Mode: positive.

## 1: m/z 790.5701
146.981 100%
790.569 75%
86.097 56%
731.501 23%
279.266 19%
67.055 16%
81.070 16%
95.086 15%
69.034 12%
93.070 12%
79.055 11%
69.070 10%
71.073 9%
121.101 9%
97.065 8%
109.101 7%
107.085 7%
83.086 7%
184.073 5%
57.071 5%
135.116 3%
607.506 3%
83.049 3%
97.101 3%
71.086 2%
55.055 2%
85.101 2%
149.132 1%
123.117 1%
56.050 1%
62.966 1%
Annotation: Neutral losses: C3H9N to 731.501. By mass alone: 121.101 C9H13+, 109.101 C8H13+, 107.085 C8H11+, 97.065 C6H9O+, 95.086 C7H11+, 93.070 C7H9+, 86.097 C5H12N+, 83.086 C6H11+, 81.070 C6H9+, 79.055 C6H7+, 69.070 C5H9+, 69.034 C4H5O+, 67.055 C5H7+. No formula scored well. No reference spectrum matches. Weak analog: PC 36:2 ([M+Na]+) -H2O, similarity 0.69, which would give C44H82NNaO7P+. Elutes at 733 s.

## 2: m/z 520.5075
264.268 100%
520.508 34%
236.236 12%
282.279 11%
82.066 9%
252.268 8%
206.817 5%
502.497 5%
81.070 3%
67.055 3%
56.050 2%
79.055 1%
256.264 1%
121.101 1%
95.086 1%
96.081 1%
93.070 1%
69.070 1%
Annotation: The ion is C34H66NO2+. Elutes at 737 s.

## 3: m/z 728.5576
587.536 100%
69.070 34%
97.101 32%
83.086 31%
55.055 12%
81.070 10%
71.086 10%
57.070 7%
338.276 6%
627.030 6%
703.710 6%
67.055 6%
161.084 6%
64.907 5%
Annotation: The ion is C41H79NO7P+. Likely class: Glycerophospholipids. Estimated probability 0.98. Elutes at 759 s.
Annotated peaks: m/z 55.055 C4H7+; m/z 57.070 C4H9+; m/z 67.055 C5H7+; m/z 69.070 C5H9+; m/z 71.086 C5H11+; m/z 81.070 C6H9+; m/z 83.086 C6H11+; m/z 97.101 C7H13+

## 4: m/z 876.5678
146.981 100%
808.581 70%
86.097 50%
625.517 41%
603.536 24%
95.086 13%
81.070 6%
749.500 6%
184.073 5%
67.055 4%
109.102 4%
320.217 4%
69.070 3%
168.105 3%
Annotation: By mass alone: 95.086 C7H11+, 86.097 C5H12N+, 81.070 C6H9+. No formula scored well. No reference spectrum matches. Elutes at 763 s.

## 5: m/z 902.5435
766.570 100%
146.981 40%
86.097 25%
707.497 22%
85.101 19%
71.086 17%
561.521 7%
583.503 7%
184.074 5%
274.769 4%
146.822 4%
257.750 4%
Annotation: By mass alone: 86.097 C5H12N+, 85.101 C6H13+, 71.086 C5H11+. No formula scored well. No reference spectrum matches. Elutes at 729 s.

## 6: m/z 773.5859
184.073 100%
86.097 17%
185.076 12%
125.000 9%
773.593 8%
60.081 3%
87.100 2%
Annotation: Best ion formula, uncertain: C43H83NO8P+. What was isolated is the M+1 isotope of that ion. Estimated probability 0.52. Elutes at 736 s.

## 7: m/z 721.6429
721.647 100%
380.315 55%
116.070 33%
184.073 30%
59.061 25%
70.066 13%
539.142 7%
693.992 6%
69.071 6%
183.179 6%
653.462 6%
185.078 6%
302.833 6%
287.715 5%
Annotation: By mass alone: 116.070 C5H10NO2+, 70.066 C4H8N+, 69.071 C5H9+, 59.061 C2H7N2+. No formula scored well. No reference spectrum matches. Elutes at 734 s.

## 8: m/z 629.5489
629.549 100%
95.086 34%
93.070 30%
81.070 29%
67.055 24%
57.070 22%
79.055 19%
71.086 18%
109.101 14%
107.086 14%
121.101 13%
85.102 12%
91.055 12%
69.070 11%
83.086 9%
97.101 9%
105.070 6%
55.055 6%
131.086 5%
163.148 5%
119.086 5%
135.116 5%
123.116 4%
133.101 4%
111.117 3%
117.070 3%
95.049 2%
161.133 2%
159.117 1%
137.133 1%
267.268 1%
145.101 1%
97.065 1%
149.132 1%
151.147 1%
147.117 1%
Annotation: Best ion formula, uncertain: C41H73O4+. Estimated probability 0.74. Elutes at 730 s.
Annotated peaks: m/z 55.055 C4H7+; m/z 57.070 C4H9+; m/z 67.055 C5H7+; m/z 69.070 C5H9+; m/z 71.086 C5H11+; m/z 79.055 C6H7+; m/z 81.070 C6H9+; m/z 83.086 C6H11+; m/z 85.102 C6H13+; m/z 91.055 C7H7+; m/z 93.070 C7H9+; m/z 95.049 C6H7O+; m/z 95.086 C7H11+; m/z 97.101 C7H13+; m/z 105.070 C8H9+; m/z 107.086 C8H11+; m/z 109.101 C8H13+; m/z 111.117 C8H15+; m/z 117.070 C9H9+; m/z 119.086 C9H11+; m/z 121.101 C9H13+; m/z 123.116 C9H15+; m/z 131.086 C10H11+; m/z 133.101 C10H13+; m/z 135.116 C10H15+; m/z 159.117 C12H15+; m/z 161.133 C12H17+; m/z 163.148 C12H19+; m/z 629.549 precursor

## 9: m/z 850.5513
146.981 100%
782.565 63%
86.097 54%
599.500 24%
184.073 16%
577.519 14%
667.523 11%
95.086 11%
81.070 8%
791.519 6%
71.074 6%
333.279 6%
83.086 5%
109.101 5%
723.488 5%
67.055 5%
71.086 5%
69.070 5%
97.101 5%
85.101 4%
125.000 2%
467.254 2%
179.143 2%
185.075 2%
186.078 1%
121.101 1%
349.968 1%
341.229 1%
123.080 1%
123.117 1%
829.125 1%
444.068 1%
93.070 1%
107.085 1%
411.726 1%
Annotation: By mass alone: 109.101 C8H13+, 95.086 C7H11+, 86.097 C5H12N+, 83.086 C6H11+, 81.070 C6H9+. No formula scored well. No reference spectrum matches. Elutes at 739 s.

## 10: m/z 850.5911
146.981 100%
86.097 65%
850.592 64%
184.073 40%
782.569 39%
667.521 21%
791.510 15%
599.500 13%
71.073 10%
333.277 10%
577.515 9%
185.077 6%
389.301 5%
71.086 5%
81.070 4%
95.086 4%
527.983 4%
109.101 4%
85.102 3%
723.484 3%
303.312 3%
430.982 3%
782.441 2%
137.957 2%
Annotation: Ion C46H86NNaO9P+, likely [M+Na]+ of C46H86NO9P; structure open. Likely class: Glycerophospholipids. Estimated probability 0.77. Elutes at 736 s.
Annotated peaks: m/z 71.086 C5H11+; m/z 81.070 C6H9+; m/z 86.097 C5H12N+; m/z 95.086 C7H11+; m/z 146.981 C2H5NaO4P+; m/z 333.277 C20H38NaO2+; m/z 577.515 C35H70NaO4+; m/z 599.500 C37H68NaO4+; m/z 850.592 precursor

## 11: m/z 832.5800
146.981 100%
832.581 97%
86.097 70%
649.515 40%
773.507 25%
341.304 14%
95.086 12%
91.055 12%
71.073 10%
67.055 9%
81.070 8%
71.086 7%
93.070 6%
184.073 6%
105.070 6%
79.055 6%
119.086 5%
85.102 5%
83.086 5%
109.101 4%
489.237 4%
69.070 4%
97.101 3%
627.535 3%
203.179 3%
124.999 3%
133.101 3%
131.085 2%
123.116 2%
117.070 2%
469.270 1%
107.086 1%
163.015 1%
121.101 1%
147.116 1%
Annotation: Best ion formula, uncertain: C46H84NNaO8P+. Estimated probability 0.85. Elutes at 741 s.
Annotated peaks: m/z 67.055 C5H7+; m/z 71.086 C5H11+; m/z 79.055 C6H7+; m/z 81.070 C6H9+; m/z 83.086 C6H11+; m/z 85.102 C6H13+; m/z 86.097 C5H12N+; m/z 91.055 C7H7+; m/z 93.070 C7H9+; m/z 95.086 C7H11+; m/z 105.070 C8H9+; m/z 109.101 C8H13+; m/z 119.086 C9H11+; m/z 146.981 C2H5NaO4P+; m/z 341.304 C21H41O3+; m/z 773.507 C43H75NaO8P+; m/z 832.581 precursor

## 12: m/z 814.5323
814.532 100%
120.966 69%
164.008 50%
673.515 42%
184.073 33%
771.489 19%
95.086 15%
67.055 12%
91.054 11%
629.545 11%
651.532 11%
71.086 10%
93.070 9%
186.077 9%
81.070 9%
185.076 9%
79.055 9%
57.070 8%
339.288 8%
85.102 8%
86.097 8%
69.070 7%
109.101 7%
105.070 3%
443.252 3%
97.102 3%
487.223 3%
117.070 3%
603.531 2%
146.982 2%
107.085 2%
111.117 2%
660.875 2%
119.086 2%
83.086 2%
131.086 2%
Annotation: The ion is C45H78NNaO8P+. Likely class: Glycerophospholipids. Estimated probability 0.93. Elutes at 739 s.
Annotated peaks: m/z 57.070 C4H9+; m/z 67.055 C5H7+; m/z 69.070 C5H9+; m/z 71.086 C5H11+; m/z 79.055 C6H7+; m/z 81.070 C6H9+; m/z 85.102 C6H13+; m/z 86.097 C5H12N+; m/z 91.054 C7H7+; m/z 93.070 C7H9+; m/z 95.086 C7H11+; m/z 97.102 C7H13+; m/z 105.070 C8H9+; m/z 109.101 C8H13+; m/z 164.008 C2H8NNaO4P+; m/z 487.223 C25H37NaO6P+; m/z 814.532 precursor

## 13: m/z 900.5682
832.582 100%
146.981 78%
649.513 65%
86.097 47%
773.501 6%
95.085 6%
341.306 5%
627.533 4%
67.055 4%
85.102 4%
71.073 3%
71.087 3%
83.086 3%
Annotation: By mass alone: 95.085 C7H11+, 86.097 C5H12N+. No formula scored well. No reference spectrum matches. Elutes at 742 s.

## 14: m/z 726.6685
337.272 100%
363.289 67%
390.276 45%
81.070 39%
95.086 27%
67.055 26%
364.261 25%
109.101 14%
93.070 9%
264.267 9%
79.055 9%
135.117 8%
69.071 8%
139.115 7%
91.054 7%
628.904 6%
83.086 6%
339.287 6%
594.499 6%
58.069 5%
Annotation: By mass alone: 135.117 C10H15+, 109.101 C8H13+, 95.086 C7H11+, 93.070 C7H9+, 91.054 C7H7+, 83.086 C6H11+, 81.070 C6H9+, 79.055 C6H7+, 67.055 C5H7+. No formula scored well. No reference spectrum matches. Elutes at 762 s.

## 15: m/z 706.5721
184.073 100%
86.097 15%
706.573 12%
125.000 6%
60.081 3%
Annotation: Ion C39H81NO7P+, likely [M+H]+ of C39H80NO7P; structure open. Estimated probability 0.89. Elutes at 763 s.
Annotated peaks: m/z 86.097 C5H12N+; m/z 125.000 C2H6O4P+; m/z 184.073 C5H15NO4P+; m/z 706.573 precursor

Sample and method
Organism or sample type: Homo sapiens
Instrument: Q-Exactive HF
Time: after training
Treatment: after mindfulness training
Dataset: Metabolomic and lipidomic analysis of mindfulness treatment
